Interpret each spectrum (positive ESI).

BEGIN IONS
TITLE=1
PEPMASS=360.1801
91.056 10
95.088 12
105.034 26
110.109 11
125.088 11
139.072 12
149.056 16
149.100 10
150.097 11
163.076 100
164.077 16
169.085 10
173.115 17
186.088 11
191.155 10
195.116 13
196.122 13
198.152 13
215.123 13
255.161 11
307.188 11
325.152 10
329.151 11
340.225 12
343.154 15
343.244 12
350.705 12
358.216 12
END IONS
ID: Tentative composition C20H26NO5+. A better scan would help confirm this. Elutes at 4.5 min.

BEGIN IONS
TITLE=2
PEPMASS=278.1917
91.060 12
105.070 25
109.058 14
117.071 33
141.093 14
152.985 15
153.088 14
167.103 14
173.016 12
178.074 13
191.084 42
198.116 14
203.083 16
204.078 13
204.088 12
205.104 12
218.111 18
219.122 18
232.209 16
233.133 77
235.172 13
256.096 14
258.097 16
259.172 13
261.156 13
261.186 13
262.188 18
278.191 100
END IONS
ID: Ion formula C20H24N+; adduct and structure open. Much of the strong signal is not assigned to this ion. Elutes at 4.5 min.

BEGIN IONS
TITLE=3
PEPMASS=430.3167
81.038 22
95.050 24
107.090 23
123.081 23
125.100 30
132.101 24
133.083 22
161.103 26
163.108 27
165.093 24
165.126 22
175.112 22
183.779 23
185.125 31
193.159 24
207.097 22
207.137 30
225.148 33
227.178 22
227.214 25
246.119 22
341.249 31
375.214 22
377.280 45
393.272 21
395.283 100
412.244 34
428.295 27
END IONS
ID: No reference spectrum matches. Formula: undetermined. Precursor loses H2O + NH3 to 395.283. Small ions: 163.108 C6H15N2O3+. Elutes at 4.5 min.

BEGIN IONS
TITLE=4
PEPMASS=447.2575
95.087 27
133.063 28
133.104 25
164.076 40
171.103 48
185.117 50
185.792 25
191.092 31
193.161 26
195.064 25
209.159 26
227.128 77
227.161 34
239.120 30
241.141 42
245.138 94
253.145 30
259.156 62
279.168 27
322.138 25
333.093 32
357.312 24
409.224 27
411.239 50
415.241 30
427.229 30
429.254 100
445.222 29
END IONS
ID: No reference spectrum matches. Formula: undetermined. Precursor loses 2 H2O to 411.239. Small ions: 95.087 C7H11+. Elutes at 4.5 min.

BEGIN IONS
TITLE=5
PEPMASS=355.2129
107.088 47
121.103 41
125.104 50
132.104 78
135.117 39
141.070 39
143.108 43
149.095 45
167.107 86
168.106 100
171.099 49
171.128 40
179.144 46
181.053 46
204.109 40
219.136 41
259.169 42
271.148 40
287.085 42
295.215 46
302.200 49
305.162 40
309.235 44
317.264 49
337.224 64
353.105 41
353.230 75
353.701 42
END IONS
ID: Tentative composition C19H31O6+. A better scan would help confirm this. Much of the strong signal is not assigned to this ion. Elutes at 4.7 min.

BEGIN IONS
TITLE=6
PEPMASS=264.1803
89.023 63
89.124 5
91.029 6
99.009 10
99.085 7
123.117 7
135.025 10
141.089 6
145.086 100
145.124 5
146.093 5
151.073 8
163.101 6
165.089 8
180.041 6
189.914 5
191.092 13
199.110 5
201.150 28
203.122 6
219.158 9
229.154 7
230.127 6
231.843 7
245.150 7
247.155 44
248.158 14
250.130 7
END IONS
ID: Tentative composition C12H26NO5+. Another ion of the same compound would help confirm this. Elutes at 4.7 min.
Peaks: 89.023: C3H5O3+; 99.009: C4H3O3+; 123.117: C9H15+; 145.086: C7H13O3+; 145.124: C8H17O2+; 191.092: C8H15O5+; 201.150: C11H21O3+; 247.155: C12H23O5+

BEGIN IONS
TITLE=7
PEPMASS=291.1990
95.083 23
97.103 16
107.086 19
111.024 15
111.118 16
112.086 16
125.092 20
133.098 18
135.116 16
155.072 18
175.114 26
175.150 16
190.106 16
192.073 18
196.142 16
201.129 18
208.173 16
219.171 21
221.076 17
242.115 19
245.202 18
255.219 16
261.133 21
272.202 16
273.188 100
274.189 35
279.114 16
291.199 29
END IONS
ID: Tentative composition C18H27O3+. Much of the strong signal is not assigned to this ion. Elutes at 4.8 min.

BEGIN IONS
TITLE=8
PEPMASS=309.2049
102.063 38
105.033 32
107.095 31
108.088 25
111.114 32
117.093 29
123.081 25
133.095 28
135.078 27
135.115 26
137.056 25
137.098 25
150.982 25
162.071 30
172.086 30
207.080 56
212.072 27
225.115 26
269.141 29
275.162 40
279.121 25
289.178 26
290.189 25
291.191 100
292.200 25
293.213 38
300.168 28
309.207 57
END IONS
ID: Tentative composition C18H29O4+. A better scan would help confirm this. Much of the strong signal is not assigned to this ion. Elutes at 4.8 min.

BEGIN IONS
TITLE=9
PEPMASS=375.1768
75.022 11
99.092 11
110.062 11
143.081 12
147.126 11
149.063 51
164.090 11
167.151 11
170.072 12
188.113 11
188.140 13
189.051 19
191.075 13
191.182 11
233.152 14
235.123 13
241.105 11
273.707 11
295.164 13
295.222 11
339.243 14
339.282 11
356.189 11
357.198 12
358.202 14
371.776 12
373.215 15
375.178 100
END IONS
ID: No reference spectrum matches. Formula: undetermined. Precursor loses SO3 to 295.222. Small ions: 147.126 C5H15N4O+, 110.062 C6H8NO+, 99.092 C5H11N2+. Elutes at 4.8 min.

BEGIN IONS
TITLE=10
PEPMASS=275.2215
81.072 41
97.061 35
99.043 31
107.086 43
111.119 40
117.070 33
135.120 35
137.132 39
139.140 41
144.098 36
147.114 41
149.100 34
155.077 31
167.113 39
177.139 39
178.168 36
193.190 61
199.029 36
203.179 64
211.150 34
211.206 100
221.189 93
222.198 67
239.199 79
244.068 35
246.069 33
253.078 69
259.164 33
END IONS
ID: Tentative composition C15H31O4+. A better scan would help confirm this. Much of the strong signal is not assigned to this ion. Elutes at 4.9 min.

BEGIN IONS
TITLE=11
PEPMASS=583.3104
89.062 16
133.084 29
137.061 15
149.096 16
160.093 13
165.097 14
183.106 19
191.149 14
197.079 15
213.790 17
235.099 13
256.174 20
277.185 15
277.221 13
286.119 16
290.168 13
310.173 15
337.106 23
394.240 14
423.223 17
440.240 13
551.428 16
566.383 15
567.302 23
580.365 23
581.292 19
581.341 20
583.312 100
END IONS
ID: Tentative composition C28H48NaO11+. Another ion of the same compound would help confirm this. Elutes at 5.0 min.

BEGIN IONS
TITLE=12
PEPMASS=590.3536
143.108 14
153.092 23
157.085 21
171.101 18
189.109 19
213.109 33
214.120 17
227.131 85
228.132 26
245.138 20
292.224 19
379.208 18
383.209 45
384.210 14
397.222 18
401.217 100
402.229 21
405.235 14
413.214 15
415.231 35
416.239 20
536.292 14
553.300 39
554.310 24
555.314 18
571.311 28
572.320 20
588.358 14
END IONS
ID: Ion C29H52NO11+, likely [M+NH4]+ of C29H48O11; structure open. Elutes at 5.0 min.
Peaks: 143.108: C8H15O2+; 153.092: C9H13O2+; 171.101: C9H15O3+; 227.131: C12H19O4+; 383.209: C20H31O7+; 397.222: C21H33O7+; 401.217: C20H33O8+

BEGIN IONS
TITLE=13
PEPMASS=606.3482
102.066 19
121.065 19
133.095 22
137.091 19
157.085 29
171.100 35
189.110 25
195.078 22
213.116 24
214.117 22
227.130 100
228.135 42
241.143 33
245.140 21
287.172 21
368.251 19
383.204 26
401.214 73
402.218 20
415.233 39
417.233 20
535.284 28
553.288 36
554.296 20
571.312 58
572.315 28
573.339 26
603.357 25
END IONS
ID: Ion formula C29H52NO12+; adduct and structure open. A better scan would help confirm this. Elutes at 5.1 min.

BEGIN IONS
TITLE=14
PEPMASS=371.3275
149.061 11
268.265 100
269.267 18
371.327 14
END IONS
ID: Tentative composition C21H43N2O3+. A better scan would help confirm this. Elutes at 5.3 min.
Peaks: 149.061: C9H9O2+; 268.265: C17H34NO+; 371.327: C21H43N2O3+ precursor

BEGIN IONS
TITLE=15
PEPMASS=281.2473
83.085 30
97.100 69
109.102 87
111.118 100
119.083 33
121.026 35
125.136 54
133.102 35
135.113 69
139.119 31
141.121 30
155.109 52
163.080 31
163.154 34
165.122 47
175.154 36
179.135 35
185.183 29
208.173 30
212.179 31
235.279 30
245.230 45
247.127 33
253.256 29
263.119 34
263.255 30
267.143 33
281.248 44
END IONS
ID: Tentative composition C18H33O2+. Much of the strong signal is not assigned to this ion. Elutes at 5.5 min.

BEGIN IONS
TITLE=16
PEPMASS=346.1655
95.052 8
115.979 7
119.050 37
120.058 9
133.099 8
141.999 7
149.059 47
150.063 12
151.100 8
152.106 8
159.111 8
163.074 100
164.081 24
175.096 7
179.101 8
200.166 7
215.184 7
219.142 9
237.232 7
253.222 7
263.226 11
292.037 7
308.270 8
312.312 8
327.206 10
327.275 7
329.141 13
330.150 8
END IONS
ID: Ion formula C19H24NO5+; adduct and structure open. A better scan would help confirm this. Elutes at 5.7 min.

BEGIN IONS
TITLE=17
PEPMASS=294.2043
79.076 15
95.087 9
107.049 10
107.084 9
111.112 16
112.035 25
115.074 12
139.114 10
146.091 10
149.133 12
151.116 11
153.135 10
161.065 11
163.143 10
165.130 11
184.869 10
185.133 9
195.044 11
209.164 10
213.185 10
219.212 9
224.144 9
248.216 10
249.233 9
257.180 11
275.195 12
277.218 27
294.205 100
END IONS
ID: Tentative composition C15H29NNaO3+. Another ion of the same compound would help confirm this. Elutes at 5.8 min.

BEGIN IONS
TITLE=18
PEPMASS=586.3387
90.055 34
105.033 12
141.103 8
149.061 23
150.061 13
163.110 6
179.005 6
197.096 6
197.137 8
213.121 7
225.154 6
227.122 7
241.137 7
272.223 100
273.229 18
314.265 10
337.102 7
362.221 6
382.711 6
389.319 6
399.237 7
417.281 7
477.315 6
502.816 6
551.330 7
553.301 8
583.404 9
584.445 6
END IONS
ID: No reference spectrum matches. Formula: undetermined. Small ions: 90.055 C3H8NO2+. Elutes at 5.8 min.

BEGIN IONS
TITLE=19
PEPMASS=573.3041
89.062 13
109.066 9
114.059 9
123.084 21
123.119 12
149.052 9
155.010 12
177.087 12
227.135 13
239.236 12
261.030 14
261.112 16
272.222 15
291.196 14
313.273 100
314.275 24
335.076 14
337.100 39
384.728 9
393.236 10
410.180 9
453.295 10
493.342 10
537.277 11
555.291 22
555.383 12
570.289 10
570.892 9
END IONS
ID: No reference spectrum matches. Formula: undetermined. Precursor loses H2O to 555.291. Small ions: 123.119 C9H15+, 89.062 C4H9O2+. Elutes at 5.8 min.

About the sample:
Species: Homo sapiens
Mass spectrometer: maXis
Preparation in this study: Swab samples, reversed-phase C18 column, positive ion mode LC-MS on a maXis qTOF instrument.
Run details: material: swab, eye; method: C18 column, positive mode, maXis
Study: Surferbiome Morocco
Keywords: surferbiome, americangut
